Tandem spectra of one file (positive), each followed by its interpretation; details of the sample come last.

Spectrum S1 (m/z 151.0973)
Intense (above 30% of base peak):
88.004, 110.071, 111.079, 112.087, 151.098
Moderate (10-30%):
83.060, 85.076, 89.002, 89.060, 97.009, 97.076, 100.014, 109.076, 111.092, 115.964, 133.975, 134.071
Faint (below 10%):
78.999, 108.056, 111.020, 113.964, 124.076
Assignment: Ion formula probably C7H11N4+. This scan alone may not settle the call. RT = 413 s

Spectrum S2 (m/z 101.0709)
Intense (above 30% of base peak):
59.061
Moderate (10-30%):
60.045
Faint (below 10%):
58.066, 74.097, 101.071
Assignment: Fragments: 60.045 C2H6NO+, 59.061 C2H7N2+. Likely formula C4H8N2O ([M+H]+, ion C4H9N2O+). RT = 414 s.
Chance of each structure for C4H8N2O [M+H]+: N-(1-aminoethylidene)acetamide, CC(=O)N=C(C)N 20%; N-(methyliminomethyl)acetamide, CN=CNC(C)=O 5%; other 75%

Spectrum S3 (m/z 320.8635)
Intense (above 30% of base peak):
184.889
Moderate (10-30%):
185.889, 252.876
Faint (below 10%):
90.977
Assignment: Reads as inorganic or metal-containing ion. RT = 414 s

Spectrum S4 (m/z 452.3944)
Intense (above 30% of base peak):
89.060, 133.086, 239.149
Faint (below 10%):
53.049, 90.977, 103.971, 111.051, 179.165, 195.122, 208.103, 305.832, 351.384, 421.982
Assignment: Peaks explained: 239.149 C10H23O6+, 195.122 C8H19O5+. Likely CCCCCCCCCCCCCCOCCOCCOCCOCCOCCO or a close isomer (C24H50O6, [M+NH4]+). Class: Organooxygen compounds. RT = 415 s.
Chance of each structure for C24H50O6 [M+NH4]+: CCCCCCCCCCCCCCOCCOCCOCCOCCOCCO 73%; other 27%

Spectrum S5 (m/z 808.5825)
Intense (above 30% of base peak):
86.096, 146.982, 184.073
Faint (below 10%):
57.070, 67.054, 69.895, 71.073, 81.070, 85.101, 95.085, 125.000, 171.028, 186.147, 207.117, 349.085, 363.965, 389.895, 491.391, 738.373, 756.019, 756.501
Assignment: Assigned ions: 146.982 C2H5NaO4P+, 86.096 C5H12N+. Ion formula probably C44H84NNaO8P+. RT = 421 s

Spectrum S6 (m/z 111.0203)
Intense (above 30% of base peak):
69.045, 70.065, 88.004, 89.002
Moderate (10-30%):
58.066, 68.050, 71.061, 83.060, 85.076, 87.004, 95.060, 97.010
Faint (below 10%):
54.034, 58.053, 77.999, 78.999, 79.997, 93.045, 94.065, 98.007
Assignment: Unknown. RT = 423 s

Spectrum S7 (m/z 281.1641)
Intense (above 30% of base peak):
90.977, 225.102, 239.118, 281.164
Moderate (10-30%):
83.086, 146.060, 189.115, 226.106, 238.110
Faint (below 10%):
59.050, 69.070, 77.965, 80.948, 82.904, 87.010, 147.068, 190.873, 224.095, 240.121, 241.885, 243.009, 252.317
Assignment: Ion formula C18H21N2O+; adduct and structure open. This scan alone may not settle the call. RT = 424 s

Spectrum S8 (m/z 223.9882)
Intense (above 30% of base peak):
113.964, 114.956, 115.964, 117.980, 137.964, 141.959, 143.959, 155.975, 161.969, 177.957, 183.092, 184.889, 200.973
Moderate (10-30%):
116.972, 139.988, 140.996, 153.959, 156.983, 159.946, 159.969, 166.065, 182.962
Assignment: Reads as inorganic or metal-containing ion. RT = 424 s

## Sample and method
Acquired on: Q Exactive
Sample: run type: blank
Dataset: Mice GI lumen contents
Keywords: Metabolomics, Mice, Mice GI contents
Repository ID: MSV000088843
